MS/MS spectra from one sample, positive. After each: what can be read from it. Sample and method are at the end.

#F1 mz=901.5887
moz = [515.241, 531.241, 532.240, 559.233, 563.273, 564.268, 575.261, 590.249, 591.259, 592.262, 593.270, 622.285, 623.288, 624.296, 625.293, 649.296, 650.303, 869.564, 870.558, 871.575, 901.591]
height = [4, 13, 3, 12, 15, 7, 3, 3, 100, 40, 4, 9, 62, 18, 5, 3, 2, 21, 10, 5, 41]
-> Best ion formula, uncertain: C56H77N4O6+. This scan alone may not settle the call. RT = 511 s.
Peaks:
559.233 = C34H31N4O4+
591.259 = C35H35N4O5+
623.288 = C36H39N4O6+
624.296 = C36H40N4O6+•
871.575 = C55H75N4O5+ (loss of CH2O)
901.591 = precursor

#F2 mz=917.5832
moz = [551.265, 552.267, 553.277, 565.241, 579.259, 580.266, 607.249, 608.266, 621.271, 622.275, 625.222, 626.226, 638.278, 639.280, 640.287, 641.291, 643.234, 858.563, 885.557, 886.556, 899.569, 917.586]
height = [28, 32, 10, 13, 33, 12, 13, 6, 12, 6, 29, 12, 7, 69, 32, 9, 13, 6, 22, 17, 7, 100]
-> Losses from the precursor: H2O to 899.569, CH4O to 885.557. Formula: undetermined. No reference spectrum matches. RT = 513 s

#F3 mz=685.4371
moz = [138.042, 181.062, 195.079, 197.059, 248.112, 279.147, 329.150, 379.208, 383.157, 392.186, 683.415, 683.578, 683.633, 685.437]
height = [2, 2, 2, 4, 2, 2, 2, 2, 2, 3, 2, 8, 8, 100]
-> Composition C42H63NaO4P+; not identified further. This ion alone may not settle the call. RT = 513 s

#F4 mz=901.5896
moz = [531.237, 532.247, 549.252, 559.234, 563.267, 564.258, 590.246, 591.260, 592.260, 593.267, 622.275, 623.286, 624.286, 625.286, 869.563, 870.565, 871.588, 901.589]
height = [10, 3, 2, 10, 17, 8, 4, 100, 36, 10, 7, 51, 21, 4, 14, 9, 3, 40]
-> Best ion formula, uncertain: C56H77N4O6+. This scan alone may not settle the call. RT = 513 s.
Peaks:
531.237 = C33H31N4O3+
559.234 = C34H31N4O4+
591.260 = C35H35N4O5+
623.286 = C36H39N4O6+
901.589 = precursor

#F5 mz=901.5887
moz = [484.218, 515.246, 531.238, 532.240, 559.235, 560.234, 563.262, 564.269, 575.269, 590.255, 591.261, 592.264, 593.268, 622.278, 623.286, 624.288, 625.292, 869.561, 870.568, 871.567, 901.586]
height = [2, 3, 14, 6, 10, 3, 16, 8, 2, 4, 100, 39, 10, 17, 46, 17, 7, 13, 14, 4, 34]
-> Best ion formula, uncertain: C56H77N4O6+. This scan alone may not settle the call. RT = 516 s.
Peaks:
531.238 = C33H31N4O3+
590.255 = C37H36NO6+
591.261 = C35H35N4O5+
622.278 = C36H38N4O6+•
623.286 = C36H39N4O6+
869.561 = C55H73N4O5+ (loss of CH4O)
870.568 = C55H74N4O5+•
901.586 = precursor

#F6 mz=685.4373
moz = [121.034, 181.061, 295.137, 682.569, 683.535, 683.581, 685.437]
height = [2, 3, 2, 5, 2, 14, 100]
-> Composition C42H63NaO4P+; not identified further. This ion alone may not settle the call. RT = 517 s

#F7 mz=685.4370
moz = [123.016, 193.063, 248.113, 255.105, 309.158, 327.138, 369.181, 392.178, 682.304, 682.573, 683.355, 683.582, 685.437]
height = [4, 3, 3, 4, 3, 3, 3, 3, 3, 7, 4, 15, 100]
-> Composition C42H63NaO4P+; not identified further. This ion alone may not settle the call. RT = 518 s

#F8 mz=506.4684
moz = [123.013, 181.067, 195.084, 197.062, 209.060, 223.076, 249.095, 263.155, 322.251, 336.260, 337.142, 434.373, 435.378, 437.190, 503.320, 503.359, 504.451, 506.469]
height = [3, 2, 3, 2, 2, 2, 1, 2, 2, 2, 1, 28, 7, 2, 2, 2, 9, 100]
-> Candidate ion formulas, none certain: C31H60N3O2+ (41% of fragment height). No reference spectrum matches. RT = 519 s

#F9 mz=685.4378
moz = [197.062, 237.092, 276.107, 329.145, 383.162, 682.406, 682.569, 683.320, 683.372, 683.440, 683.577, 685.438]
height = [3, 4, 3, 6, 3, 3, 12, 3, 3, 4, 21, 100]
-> Best ion formula, uncertain: C42H63NaO4P+. This ion alone may not settle the call. RT = 522 s

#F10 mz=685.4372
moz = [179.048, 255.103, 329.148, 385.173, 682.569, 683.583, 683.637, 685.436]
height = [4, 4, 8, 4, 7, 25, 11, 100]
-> Best ion formula, uncertain: C42H63NaO4P+. This ion alone may not settle the call. RT = 523 s

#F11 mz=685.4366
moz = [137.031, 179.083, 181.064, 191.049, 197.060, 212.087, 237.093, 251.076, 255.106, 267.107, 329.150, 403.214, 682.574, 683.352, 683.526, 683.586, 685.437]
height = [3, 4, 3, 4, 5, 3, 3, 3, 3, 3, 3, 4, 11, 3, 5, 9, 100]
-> Best ion formula, uncertain: C42H63NaO4P+. This ion alone may not settle the call. RT = 524 s

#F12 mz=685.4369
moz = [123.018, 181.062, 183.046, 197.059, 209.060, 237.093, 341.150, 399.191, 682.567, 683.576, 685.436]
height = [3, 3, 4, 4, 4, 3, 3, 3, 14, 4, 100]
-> Best ion formula, uncertain: C42H63NaO4P+. This ion alone may not settle the call. RT = 526 s

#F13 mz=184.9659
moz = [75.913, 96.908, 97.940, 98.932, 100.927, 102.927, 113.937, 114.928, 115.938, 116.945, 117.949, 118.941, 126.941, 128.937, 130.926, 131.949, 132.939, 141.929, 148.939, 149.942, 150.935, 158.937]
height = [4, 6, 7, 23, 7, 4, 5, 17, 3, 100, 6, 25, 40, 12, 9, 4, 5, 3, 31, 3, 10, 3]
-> Reads as inorganic or metal-containing ion. RT = 582 s

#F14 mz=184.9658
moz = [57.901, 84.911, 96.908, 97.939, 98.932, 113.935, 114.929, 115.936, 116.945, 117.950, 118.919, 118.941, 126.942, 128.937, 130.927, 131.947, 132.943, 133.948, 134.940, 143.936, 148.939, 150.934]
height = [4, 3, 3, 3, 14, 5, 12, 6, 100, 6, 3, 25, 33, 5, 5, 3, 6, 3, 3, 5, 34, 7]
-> Reads as inorganic or metal-containing ion. RT = 583 s

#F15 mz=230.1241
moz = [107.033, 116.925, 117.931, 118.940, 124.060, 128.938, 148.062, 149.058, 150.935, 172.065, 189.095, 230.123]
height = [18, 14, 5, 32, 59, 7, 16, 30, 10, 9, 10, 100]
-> Formula: undetermined. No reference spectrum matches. RT = 583 s

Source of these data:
Species: Moorena bouillonii
Instrument: impact HD
Sample: setting: Palmyra Atoll; material: cyanobacterial biomass; shrimp association: shrimp; extract: dichloromethane-methanol (2:1); latitude and longitude as deposited: 5.89 N, 162.06 W
Project: Moorena bouillonii extracts
Keywords: Cyanobacterium, Moorena bouillonii
Accession: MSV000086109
